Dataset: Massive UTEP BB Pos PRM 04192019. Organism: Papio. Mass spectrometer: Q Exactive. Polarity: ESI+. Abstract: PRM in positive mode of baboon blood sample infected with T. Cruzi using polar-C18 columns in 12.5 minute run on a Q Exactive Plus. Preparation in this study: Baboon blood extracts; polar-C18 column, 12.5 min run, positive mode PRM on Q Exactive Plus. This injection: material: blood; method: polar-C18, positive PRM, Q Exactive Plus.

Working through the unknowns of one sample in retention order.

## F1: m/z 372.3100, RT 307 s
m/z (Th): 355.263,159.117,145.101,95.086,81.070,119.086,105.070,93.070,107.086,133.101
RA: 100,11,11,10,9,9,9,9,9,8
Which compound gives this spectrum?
Ion formula C21H42NO4+; adduct and structure open. This scan alone may not settle the call. Some main peaks are unassigned, so the spectrum may be mixed.

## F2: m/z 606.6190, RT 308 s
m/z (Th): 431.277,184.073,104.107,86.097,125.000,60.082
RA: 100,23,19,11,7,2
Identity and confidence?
Fragments with one fitting formula: 104.107 C5H14NO+, 86.097 C5H12N+. Commonly read as 104.107 (choline), though other structures fit.

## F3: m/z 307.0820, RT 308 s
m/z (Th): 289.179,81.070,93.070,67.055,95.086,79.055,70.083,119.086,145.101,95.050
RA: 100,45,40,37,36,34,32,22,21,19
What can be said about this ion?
Best ion formula, uncertain: C15H15O7+. This spectrum alone may not be enough to confirm it. (p = 0.58)

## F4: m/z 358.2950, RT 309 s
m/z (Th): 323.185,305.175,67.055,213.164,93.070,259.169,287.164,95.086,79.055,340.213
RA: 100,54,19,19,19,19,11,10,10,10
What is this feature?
Best ion formula, uncertain: C20H40NO4+. This scan alone may not settle the call. Some main peaks are unassigned, so the spectrum may be mixed.

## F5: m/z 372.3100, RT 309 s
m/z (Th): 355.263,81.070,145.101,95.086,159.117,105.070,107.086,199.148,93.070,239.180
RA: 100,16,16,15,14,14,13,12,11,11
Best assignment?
Ion formula C21H42NO4+; adduct and structure open. This scan alone may not settle the call. Some main peaks are unassigned, so the spectrum may be mixed.

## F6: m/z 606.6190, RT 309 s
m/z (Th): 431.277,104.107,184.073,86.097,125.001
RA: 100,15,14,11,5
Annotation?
Fragments with one fitting formula: 104.107 C5H14NO+, 86.097 C5H12N+.

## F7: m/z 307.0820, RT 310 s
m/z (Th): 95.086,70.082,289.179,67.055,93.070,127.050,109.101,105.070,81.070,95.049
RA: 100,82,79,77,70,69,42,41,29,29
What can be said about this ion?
Best ion formula, uncertain: C15H15O7+. This spectrum alone may not be enough to confirm it. (p = 0.72)

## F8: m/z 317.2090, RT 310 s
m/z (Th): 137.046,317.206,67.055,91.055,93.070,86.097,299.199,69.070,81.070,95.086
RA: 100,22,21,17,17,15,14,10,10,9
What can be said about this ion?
Mass differences fit H2O to 299.199. Fragments with one fitting formula: 93.070 C7H9+, 91.055 C7H7+, 86.097 C5H12N+, 69.070 C5H9+, 67.055 C5H7+. Commonly read as 91.055 (benzyl or tropylium), though other structures fit.

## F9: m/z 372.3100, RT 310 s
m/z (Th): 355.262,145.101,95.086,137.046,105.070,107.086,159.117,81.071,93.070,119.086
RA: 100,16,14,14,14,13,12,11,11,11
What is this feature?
Ion formula C21H42NO4+; adduct and structure open. This scan alone may not settle the call.

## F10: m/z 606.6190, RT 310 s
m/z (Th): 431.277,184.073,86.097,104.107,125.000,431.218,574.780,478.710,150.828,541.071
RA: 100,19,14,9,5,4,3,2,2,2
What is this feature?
Fragments with one fitting formula: 104.107 C5H14NO+, 86.097 C5H12N+.

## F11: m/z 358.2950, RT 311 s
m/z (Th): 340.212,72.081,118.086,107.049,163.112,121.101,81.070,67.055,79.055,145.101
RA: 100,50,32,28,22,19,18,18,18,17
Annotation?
Ion formula C20H40NO4+; adduct and structure open. This scan alone may not settle the call. (p = 0.90)

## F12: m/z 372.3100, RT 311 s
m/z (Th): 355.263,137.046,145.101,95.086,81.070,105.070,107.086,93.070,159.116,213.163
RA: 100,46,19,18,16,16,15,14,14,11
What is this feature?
Ion formula C21H42NO4+; adduct and structure open. This scan alone may not settle the call.

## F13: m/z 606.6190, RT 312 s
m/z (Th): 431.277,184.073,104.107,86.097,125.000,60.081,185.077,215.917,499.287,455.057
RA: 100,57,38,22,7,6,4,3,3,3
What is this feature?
Fragments with one fitting formula: 104.107 C5H14NO+, 86.097 C5H12N+, 60.081 C3H10N+. Commonly read as 104.107 (choline), though other structures fit.

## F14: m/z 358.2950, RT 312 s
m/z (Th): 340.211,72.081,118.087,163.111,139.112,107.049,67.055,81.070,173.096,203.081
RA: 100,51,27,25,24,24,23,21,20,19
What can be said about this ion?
Ion formula C20H40NO4+; adduct and structure open. This scan alone may not settle the call. (p = 0.91)

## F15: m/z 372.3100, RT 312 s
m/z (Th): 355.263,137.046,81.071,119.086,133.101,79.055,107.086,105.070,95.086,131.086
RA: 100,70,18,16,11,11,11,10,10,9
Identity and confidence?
Ion formula C21H42NO4+; adduct and structure open. This scan alone may not settle the call. Some main peaks are unassigned, so the spectrum may be mixed.

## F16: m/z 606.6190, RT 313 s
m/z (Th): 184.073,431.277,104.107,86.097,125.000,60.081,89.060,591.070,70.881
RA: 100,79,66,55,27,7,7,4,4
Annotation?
Fragments with one fitting formula: 104.107 C5H14NO+, 89.060 C4H9O2+, 86.097 C5H12N+, 60.081 C3H10N+. Commonly read as 104.107 (choline), though other structures fit.

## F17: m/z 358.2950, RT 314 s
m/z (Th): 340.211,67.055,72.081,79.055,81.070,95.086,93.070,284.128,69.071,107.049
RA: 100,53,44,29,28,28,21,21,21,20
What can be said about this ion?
Best ion formula, uncertain: C20H40NO4+. (p = 0.51)

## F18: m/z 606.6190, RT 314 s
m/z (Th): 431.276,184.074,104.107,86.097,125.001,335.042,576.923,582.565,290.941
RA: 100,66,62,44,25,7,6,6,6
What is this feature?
Fragments with one fitting formula: 104.107 C5H14NO+, 86.097 C5H12N+. Commonly read as 104.107 (choline), though other structures fit.

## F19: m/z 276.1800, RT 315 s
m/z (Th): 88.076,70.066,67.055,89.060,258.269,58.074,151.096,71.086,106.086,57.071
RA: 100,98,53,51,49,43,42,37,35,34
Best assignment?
Ion formula C13H26NO5+; adduct and structure open. This scan alone may not settle the call. (p = 0.94)

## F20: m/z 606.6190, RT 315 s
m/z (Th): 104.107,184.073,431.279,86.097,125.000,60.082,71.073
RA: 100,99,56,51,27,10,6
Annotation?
Fragments with one fitting formula: 104.107 C5H14NO+, 86.097 C5H12N+, 60.082 C3H10N+. Commonly read as 104.107 (choline), though other structures fit.

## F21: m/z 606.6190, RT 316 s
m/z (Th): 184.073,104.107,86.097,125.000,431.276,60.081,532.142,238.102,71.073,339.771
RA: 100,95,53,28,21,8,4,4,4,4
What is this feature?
Fragments with one fitting formula: 104.107 C5H14NO+, 86.097 C5H12N+, 60.081 C3H10N+. Commonly read as 104.107 (choline), though other structures fit.

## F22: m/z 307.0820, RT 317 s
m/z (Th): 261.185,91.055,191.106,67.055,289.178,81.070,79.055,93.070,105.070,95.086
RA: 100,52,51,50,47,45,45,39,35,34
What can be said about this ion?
Fragments with one fitting formula: 93.070 C7H9+, 91.055 C7H7+, 81.070 C6H9+, 79.055 C6H7+, 67.055 C5H7+. Commonly read as 91.055 (benzyl or tropylium), though other structures fit.

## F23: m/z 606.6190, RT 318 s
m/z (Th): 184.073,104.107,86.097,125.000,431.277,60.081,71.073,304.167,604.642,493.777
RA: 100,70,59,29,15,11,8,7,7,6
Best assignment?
Fragments with one fitting formula: 104.107 C5H14NO+, 86.097 C5H12N+, 60.081 C3H10N+. Commonly read as 104.107 (choline), though other structures fit.

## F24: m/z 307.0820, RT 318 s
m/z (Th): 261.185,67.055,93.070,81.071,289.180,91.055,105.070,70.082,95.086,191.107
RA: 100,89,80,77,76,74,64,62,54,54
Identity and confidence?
Best ion formula, uncertain: C15H15O7+. This spectrum alone may not be enough to confirm it. (p = 0.60)

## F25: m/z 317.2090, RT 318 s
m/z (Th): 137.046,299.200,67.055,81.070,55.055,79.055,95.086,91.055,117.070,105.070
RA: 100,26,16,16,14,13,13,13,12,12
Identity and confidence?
Mass differences fit H2O to 299.200. Ion formula C20H29O3+; adduct and structure open. This scan alone may not settle the call. (p = 0.98).
Candidates, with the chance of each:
prostaglandin J2, CCCCCC(O)C=CC1=C(C=CCCCCC(=O)O)CCC1=O as [M+H-H2O]+ (0.12)
Prostaglandin E2, CCCCCC(O)C=CC1C(O)CC(=O)C1CC=CCCCC(=O)O as [M+H-2H2O]+ (0.06)
CCCCCC=CC=C1C(=O)CC(O)C1CC=CCCCC(=O)O as [M+H-H2O]+ (0.05)
other (0.77)

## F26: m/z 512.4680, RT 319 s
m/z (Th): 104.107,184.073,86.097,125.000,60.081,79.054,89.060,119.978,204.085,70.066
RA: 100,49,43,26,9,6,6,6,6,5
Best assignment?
Fragments with one fitting formula: 104.107 C5H14NO+, 89.060 C4H9O2+, 86.097 C5H12N+, 79.054 C6H7+, 60.081 C3H10N+. Commonly read as 104.107 (choline), though other structures fit.

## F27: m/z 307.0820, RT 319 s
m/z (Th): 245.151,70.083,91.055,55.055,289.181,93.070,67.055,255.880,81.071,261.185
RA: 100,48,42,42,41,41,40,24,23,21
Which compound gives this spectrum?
Best ion formula, uncertain: C16H11N4O3+. This spectrum alone may not be enough to confirm it.

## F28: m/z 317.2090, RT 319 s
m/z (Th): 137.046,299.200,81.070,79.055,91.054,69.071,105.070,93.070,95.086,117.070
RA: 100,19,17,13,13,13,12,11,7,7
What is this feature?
Mass differences fit H2O to 299.200. Ion formula C20H29O3+; adduct and structure open. This scan alone may not settle the call.

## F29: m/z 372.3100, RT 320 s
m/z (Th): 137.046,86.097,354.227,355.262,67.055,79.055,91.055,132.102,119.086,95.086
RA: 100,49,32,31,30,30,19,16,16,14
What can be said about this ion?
Ion formula C21H42NO4+; adduct and structure open. This scan alone may not settle the call. (p = 0.91)

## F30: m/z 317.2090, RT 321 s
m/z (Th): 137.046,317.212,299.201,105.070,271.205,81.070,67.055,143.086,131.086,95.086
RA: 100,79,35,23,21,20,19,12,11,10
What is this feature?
Mass differences fit H2O to 299.201, CH2O2 to 271.205. Ion C20H29O3+, likely [M+H]+ of C20H28O3; structure open. This scan alone may not settle the call. (p = 0.74)

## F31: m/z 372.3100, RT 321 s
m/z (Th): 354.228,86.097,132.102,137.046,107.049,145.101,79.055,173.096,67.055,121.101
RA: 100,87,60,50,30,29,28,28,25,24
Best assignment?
Best ion formula, uncertain: C21H42NO4+. This scan alone may not settle the call. (p = 0.78)

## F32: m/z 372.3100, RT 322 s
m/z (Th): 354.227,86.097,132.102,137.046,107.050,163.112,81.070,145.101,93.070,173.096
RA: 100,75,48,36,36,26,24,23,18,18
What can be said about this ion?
Best ion formula, uncertain: C21H42NO4+. This scan alone may not settle the call. (p = 0.82)

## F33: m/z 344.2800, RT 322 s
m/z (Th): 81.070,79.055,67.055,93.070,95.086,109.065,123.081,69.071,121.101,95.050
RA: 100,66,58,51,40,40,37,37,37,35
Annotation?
Fragments: 93.070 C7H9+, 81.070 C6H9+, 79.055 C6H7+, 67.055 C5H7+. Best ion formula, uncertain: C19H38NO4+. (p = 0.83)

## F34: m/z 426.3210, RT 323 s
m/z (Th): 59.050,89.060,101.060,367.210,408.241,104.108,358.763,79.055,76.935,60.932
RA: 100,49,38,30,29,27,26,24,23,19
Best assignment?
Main product ions: 104.108 C5H14NO+, 101.060 C5H9O2+, 59.050 C3H7O+. Best ion formula, uncertain: C24H44NO5+. (p = 0.85).
Candidates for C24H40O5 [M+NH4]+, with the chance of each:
Muricholic acid, CC(CCC(=O)O)C1CCC2C3C(O)C(O)C4CC(O)CCC4(C)C3CCC12C (0.11)
other (0.89)
